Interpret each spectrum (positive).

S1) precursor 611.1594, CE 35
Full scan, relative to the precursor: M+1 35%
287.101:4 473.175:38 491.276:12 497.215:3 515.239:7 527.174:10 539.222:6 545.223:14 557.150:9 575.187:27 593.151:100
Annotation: Tentative composition C27H31O16+. This scan alone may not settle the call. Retention time: 34.8 min.
Ranked candidates for C27H30O16 [M+H]+: RUTIN, CC1OC(OCC2OC(Oc3c(-c4ccc(O)c(O)c4)oc4cc(O)cc(O)c4c3=O)C(O)C(O)C2O)C(O)C(O)C1O (19%) | not listed (81%)
Assigned peaks: 527.174 C24H31O13+ (C3O3 lost) | 557.150 C24H29O15+ (C3H2O lost) | 593.151 C27H29O15+ (H2O lost)

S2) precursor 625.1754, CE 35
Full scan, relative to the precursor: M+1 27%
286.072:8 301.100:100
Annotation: Tentative composition C28H33O16+. Retention time: 34.3 min.
Assigned peaks: 301.100 C24H13+

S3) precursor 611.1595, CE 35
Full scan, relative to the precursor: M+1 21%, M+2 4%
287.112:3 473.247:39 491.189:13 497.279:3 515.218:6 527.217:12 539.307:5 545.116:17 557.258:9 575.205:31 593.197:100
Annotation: Tentative composition C27H31O16+. This scan alone may not settle the call. Some main peaks are unassigned, so the spectrum may be mixed. Retention time: 34.9 min.

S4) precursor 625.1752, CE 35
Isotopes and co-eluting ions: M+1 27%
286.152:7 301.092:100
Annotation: Tentative composition C28H33O16+. This scan alone may not settle the call. Retention time: 34.4 min.
Assigned peaks: 301.092 C13H17O8+

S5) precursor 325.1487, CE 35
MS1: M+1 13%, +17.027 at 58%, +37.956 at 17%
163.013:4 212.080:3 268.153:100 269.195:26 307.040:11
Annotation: Candidate ion formulas, none certain: C13H25O9+ (43% of fragment height). Retention time: 34.9 min.

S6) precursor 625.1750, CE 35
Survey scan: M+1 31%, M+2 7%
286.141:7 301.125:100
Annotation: Tentative composition C28H33O16+. This scan alone may not settle the call. Retention time: 34.4 min.

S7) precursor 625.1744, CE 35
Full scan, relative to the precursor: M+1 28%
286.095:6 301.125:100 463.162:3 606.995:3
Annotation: Tentative composition C28H33O16+. This scan alone may not settle the call. Retention time: 34.6 min.

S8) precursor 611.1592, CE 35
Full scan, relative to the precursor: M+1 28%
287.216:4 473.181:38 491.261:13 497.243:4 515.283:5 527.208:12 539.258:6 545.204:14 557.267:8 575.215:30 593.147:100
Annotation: Tentative composition C27H31O16+. This scan alone may not settle the call. Retention time: 34.9 min.

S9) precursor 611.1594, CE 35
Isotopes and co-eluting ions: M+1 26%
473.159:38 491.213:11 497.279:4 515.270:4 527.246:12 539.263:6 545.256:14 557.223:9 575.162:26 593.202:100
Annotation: Tentative composition C27H31O16+. This scan alone may not settle the call. Some main peaks are unassigned, so the spectrum may be mixed. Retention time: 34.9 min.

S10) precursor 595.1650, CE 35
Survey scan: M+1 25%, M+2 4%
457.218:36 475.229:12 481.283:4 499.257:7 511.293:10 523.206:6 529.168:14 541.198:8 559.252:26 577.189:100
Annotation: Tentative composition C27H31O15+. This scan alone may not settle the call. Some main peaks are unassigned, so the spectrum may be mixed. Retention time: 34.1 min.

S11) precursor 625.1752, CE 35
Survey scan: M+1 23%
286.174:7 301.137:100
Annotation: Tentative composition C28H33O16+. This scan alone may not settle the call. Some main peaks are unassigned, so the spectrum may be mixed. Retention time: 34.2 min.

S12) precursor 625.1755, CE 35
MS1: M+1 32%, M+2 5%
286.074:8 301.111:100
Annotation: Tentative composition C28H33O16+. This scan alone may not settle the call. Retention time: 34.5 min.

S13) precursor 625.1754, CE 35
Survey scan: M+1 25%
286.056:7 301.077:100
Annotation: Tentative composition C28H33O16+. Retention time: 34.2 min.
Assigned peaks: 301.077 C9H17O11+

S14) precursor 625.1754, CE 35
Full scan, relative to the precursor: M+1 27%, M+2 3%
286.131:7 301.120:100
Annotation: Tentative composition C28H33O16+. This scan alone may not settle the call. Retention time: 34.2 min.

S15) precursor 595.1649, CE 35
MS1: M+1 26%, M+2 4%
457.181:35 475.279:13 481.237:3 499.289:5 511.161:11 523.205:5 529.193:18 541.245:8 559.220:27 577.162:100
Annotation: Tentative composition C27H31O15+. This scan alone may not settle the call. Retention time: 34.1 min.

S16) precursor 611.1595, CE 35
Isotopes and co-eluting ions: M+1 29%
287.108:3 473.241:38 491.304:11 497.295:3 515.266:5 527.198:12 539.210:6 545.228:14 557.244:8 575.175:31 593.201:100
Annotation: Tentative composition C27H31O16+. This scan alone may not settle the call. Some main peaks are unassigned, so the spectrum may be mixed. Retention time: 34.8 min.

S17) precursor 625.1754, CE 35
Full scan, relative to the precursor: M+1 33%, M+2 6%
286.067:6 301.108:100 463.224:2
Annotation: Tentative composition C28H33O16+. This scan alone may not settle the call. Retention time: 34.5 min.
Assigned peaks: 301.108 C17H17O5+

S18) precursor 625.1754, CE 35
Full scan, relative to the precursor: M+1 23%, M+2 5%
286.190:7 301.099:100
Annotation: Tentative composition C28H33O16+. This scan alone may not settle the call. Retention time: 34.3 min.

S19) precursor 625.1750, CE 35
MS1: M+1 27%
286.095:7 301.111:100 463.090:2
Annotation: Tentative composition C28H33O16+. This scan alone may not settle the call. Retention time: 34.6 min.

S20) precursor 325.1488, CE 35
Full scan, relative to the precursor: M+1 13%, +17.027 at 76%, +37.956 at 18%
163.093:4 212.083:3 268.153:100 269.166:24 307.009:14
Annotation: Candidate ion formulas, none certain: C13H25O9+ (45% of fragment height). Retention time: 34.7 min.

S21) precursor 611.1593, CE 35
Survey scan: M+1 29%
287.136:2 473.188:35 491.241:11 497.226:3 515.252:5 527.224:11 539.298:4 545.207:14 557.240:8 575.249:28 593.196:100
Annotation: Tentative composition C27H31O16+. This scan alone may not settle the call. Some main peaks are unassigned, so the spectrum may be mixed. Retention time: 34.8 min.

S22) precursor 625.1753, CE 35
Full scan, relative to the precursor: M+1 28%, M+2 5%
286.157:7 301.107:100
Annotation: Tentative composition C28H33O16+. Retention time: 34.4 min.
Assigned peaks: 301.107 C17H17O5+

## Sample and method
Listed for the study as a whole: Petroselinum crispum, blank sample
Instrument: LTQ-FT (Thermo Fisher Scientific)
Run details: organism: Petroselinum crispum; cultivar: Paramount; treatment: cultivation shelf grown, 34S labeled
Dataset: LC-MS analysis of parsley
